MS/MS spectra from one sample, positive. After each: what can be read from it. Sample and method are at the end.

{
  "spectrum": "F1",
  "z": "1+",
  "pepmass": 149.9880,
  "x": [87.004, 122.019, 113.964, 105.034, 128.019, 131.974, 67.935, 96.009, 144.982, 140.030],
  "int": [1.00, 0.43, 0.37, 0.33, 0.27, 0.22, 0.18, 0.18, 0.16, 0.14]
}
Unknown. Elutes at 5.6 min.

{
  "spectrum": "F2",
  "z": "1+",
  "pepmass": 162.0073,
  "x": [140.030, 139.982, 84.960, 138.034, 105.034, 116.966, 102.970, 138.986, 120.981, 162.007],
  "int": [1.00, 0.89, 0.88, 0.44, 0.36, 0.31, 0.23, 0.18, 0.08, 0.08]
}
Reads as inorganic or metal-containing ion. Elutes at 5.6 min.

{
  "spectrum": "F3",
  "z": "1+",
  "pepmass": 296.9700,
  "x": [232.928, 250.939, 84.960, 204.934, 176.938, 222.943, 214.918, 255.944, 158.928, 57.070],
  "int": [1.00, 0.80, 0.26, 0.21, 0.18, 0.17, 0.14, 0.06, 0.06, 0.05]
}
Reads as inorganic or metal-containing ion. Elutes at 5.8 min.

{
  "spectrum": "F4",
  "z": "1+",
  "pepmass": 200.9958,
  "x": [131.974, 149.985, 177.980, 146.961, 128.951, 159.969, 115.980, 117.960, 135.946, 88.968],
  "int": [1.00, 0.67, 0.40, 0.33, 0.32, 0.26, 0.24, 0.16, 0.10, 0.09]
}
Reads as inorganic or metal-containing ion. Elutes at 6.0 min.

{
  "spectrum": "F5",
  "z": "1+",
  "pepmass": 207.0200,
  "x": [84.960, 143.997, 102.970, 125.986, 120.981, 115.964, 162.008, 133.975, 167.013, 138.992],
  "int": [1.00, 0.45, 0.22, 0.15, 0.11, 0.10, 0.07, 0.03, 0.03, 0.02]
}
Probably not a sample metabolite as such: calcium adduct ion, CaC8H9NO3+. Elutes at 6.0 min.

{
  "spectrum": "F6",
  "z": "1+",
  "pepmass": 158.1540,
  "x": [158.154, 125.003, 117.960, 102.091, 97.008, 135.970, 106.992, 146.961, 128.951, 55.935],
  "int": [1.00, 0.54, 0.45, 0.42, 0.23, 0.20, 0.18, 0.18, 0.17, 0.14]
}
Likely formula C9H19NO ([M+H]+, ion C9H20NO+). Much of the strong signal is not assigned to this ion. Elutes at 6.1 min.

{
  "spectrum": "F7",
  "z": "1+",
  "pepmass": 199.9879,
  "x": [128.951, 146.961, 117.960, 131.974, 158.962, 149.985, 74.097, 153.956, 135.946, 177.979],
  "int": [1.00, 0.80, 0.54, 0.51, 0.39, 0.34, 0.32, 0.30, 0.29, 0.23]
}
Reads as inorganic or metal-containing ion. Elutes at 6.4 min.

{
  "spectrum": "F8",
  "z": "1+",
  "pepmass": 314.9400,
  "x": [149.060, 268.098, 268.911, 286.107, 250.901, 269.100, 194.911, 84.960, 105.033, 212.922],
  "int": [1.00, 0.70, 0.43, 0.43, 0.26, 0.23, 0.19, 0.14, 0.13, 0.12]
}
Reads as inorganic or metal-containing ion. Elutes at 6.5 min.

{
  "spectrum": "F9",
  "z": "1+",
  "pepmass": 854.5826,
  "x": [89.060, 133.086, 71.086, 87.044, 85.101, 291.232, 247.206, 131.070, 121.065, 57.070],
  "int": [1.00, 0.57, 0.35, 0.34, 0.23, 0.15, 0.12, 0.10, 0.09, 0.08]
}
[M+NH4]+ of C43H80O15; a weak lead is CCCCCCCCCc1ccc(OCCOCCOCCOCCOCCOCCOCCOCCOCCOCCOCCOCCOCCOCCO)cc1 or something close to it. Elutes at 6.7 min.
Annotated peaks: 57.070 = C4H9+ | 71.086 = C5H11+ | 85.101 = C6H13+ | 87.044 = C4H7O2+ | 89.060 = C4H9O2+ | 121.065 = C8H9O+ | 131.070 = C6H11O3+ | 133.086 = C6H13O3+ | 247.206 = C17H27O+ | 291.232 = C19H31O2+
Candidates for C43H80O15 [M+NH4]+, with the chance of each: 0.33 CCCCCCCCCc1ccc(OCCOCCOCCOCCOCCOCCOCCOCCOCCOCCOCCOCCOCCOCCO)cc1 | 0.06 CCC(C)CCC(CC)c1ccc(OCCOCCOCCOCCOCCOCCOCCOCCOCCOCCOCCOCCOCCOCCO)cc1 | 0.04 CCCCCCC(C)(C)c1ccc(OCCOCCOCCOCCOCCOCCOCCOCCOCCOCCOCCOCCOCCOCCO)cc1 | 0.57 not listed

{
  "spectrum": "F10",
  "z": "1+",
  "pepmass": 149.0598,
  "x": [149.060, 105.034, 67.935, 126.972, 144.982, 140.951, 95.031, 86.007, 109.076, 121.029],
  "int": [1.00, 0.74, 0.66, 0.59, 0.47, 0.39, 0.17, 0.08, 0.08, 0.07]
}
The ion is C9H9O2+. This scan alone may not settle the call. Elutes at 6.7 min.

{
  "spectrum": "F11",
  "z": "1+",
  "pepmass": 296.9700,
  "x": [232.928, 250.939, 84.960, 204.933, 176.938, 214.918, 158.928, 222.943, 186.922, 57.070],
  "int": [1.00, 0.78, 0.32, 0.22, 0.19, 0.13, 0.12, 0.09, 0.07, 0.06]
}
Reads as inorganic or metal-containing ion. Elutes at 6.8 min.

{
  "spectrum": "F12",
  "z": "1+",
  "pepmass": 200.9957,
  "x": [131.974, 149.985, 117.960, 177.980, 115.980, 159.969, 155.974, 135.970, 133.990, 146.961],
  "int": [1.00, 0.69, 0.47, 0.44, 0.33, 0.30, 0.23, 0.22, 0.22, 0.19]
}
Reads as inorganic or metal-containing ion. Elutes at 6.9 min.

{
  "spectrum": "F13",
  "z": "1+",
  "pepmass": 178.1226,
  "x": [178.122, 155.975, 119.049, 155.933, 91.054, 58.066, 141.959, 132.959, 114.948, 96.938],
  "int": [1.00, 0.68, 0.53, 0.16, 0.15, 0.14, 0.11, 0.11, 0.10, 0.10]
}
Ion formula probably C11H16NO+. The call may need more than this one scan. Elutes at 7.0 min.

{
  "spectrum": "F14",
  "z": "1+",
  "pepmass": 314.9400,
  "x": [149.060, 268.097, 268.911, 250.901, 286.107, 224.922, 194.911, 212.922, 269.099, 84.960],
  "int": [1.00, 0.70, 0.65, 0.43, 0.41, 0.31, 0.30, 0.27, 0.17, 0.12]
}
Reads as inorganic or metal-containing ion. Elutes at 7.0 min.

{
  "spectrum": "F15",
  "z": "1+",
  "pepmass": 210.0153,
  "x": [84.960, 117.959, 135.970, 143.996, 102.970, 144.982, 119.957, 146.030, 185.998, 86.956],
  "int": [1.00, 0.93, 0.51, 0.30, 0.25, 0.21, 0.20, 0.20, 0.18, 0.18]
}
Reads as inorganic or metal-containing ion. Elutes at 7.0 min.

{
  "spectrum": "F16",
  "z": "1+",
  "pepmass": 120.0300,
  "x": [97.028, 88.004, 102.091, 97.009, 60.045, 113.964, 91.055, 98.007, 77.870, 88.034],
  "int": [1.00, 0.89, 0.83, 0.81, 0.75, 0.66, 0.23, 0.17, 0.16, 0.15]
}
Neutral losses: CH4O to 88.004. Elutes at 7.1 min.

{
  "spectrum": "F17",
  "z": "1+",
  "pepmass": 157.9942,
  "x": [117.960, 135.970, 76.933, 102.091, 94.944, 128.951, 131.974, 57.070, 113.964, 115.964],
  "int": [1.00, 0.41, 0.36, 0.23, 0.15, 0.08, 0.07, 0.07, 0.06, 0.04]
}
Reads as inorganic or metal-containing ion. Elutes at 7.2 min.

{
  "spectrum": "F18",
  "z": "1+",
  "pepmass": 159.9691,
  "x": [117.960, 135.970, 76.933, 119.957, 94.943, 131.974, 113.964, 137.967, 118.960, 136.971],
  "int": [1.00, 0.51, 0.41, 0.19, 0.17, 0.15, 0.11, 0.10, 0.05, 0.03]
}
Reads as inorganic or metal-containing ion. Elutes at 7.5 min.

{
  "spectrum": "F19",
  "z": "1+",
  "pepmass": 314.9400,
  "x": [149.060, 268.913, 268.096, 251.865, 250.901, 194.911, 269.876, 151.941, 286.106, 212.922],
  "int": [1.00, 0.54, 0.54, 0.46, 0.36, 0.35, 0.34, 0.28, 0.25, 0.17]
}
Reads as inorganic or metal-containing ion. Elutes at 7.6 min.

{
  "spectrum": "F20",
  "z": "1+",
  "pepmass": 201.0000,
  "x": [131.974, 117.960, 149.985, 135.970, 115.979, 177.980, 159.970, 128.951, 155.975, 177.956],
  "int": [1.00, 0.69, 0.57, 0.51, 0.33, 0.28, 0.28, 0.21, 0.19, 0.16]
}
Reads as inorganic or metal-containing ion. Elutes at 7.6 min.

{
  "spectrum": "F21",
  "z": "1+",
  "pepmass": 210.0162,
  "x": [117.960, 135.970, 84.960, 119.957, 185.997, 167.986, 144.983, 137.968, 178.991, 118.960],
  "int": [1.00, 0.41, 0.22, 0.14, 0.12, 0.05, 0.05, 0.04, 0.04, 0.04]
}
Reads as inorganic or metal-containing ion. Elutes at 7.8 min.

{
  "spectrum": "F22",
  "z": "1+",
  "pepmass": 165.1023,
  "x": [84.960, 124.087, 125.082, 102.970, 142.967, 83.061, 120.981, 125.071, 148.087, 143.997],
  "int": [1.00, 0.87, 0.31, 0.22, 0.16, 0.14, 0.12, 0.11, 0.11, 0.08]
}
Ion formula probably C9H13N2O+. The call may need more than this one scan. Much of the strong signal is not assigned to this ion. Elutes at 8.2 min.

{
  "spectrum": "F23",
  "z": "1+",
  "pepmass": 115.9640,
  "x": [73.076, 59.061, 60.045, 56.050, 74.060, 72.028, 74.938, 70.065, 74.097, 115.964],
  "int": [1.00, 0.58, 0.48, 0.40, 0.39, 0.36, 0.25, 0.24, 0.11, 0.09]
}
No confident match or formula. Elutes at 8.3 min.

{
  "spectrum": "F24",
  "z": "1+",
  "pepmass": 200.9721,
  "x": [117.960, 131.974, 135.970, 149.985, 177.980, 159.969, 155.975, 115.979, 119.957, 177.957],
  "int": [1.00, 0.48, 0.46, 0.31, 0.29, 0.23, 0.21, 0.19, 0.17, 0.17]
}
Reads as inorganic or metal-containing ion. Elutes at 8.3 min.

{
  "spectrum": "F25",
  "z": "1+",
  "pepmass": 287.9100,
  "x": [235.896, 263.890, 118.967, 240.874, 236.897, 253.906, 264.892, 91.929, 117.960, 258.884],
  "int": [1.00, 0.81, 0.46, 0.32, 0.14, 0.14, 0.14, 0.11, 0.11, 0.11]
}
Reads as inorganic or metal-containing ion. Elutes at 8.7 min.

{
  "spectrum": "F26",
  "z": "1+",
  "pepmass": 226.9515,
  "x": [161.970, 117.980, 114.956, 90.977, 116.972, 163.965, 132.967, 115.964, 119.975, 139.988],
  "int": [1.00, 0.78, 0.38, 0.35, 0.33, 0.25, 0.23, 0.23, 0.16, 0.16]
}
Reads as inorganic or metal-containing ion. Elutes at 9.0 min.

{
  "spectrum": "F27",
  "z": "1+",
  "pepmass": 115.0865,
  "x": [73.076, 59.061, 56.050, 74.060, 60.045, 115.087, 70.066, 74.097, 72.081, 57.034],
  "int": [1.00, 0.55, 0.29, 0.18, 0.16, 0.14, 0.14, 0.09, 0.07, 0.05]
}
Likely formula C5H10N2O ([M+H]+, ion C5H11N2O+). Elutes at 9.1 min.
Annotated peaks: 56.050 = C3H6N+ (C2H5NO lost) | 57.034 = C3H5O+ (C2H6N2 lost) | 59.061 = C2H7N2+ (C3H4O lost) | 60.045 = C2H6NO+ (C3H5N lost) | 70.066 = C4H8N+ (CH3NO lost) | 72.081 = C4H10N+ (HNCO lost) | 73.076 = C3H9N2+ (C2H2O lost) | 74.060 = C3H8NO+ (C2H3N lost) | 115.087 = precursor
Candidates for C5H10N2O [M+H]+, with the chance of each: 0.06 N-(1-aminopropylidene)acetamide, CCC(N)=NC(C)=O | 0.05 N-ethanimidoyl-N-methylacetamide, CC(=N)N(C)C(C)=O | 0.89 not listed

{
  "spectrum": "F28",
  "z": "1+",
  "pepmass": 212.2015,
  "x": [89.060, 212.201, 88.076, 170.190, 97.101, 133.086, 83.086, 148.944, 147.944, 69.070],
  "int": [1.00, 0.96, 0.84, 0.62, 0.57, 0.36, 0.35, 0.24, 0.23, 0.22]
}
Likely formula C13H25NO ([M+H]+, ion C13H26NO+). Elutes at 9.1 min.
Annotated peaks: 69.070 = C5H9+ | 83.086 = C6H11+ | 88.076 = C4H10NO+ | 97.101 = C7H13+ | 170.190 = C11H24N+ (C2H2O lost) | 212.201 = precursor

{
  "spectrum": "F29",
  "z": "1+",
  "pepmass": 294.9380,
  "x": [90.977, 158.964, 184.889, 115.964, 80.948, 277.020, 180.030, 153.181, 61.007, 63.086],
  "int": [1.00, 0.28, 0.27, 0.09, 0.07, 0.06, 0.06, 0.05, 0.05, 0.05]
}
Reads as inorganic or metal-containing ion. Elutes at 9.2 min.

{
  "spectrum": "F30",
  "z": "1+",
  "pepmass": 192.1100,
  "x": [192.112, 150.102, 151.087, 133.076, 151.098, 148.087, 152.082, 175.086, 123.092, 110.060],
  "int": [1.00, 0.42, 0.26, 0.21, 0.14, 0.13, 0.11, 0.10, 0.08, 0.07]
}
Candidate ion formulas, none certain: C8H15N3NaO+ (score 0.16, explains 63%). Elutes at 9.4 min.

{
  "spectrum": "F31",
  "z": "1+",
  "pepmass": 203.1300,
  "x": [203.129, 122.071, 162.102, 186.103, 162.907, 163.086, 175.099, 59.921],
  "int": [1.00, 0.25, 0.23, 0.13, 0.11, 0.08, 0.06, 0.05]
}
Ion formula probably C11H15N4+. The call may need more than this one scan. Elutes at 9.5 min.
Annotated peaks: 122.071 = C6H8N3+ (C5H7N lost) | 162.102 = C9H12N3+ (C2H3N lost) | 186.103 = C11H12N3+ (NH3 lost) | 203.129 = precursor

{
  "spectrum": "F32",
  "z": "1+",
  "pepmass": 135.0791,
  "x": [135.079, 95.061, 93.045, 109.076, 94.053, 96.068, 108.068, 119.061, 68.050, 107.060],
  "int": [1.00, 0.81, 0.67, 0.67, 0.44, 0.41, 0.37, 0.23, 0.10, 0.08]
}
Neutral losses: HCN to 108.068. Elutes at 9.7 min.

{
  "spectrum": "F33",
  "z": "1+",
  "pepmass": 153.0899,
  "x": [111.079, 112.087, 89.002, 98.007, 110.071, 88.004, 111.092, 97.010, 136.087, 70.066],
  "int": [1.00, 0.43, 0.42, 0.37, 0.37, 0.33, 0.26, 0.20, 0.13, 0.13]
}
Neutral losses: C2H2O to 111.079. Elutes at 9.7 min.

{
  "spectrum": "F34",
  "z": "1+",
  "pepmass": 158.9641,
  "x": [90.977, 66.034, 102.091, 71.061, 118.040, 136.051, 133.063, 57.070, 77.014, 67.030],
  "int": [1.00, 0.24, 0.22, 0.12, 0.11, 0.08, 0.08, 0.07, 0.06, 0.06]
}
No annotation. Elutes at 10.0 min.

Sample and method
Instrument: Q Exactive
Preparation in this study: Urine analyzed by C18 reversed-phase UHPLC on a Q Exactive mass spectrometer in positive ionization mode.
Study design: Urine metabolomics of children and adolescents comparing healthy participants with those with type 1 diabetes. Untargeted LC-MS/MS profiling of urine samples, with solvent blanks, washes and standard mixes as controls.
Material: standard mix
Run type: standard
Method: C18 RP-UHPLC positive mode, Q Exactive
Dataset: SEED Grants - - Urine
MassIVE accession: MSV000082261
